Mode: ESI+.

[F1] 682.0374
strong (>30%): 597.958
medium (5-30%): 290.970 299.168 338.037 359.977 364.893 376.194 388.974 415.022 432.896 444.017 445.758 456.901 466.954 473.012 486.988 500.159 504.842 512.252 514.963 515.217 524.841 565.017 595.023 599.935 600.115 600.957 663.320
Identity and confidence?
Likely inorganic or metal-containing ion. (p = 0.65). RT = 5.3 min

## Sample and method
Acquired on: maXis
Method: C18 reversed phase, ESI, maXis Q-TOF
Run type: standard
Project: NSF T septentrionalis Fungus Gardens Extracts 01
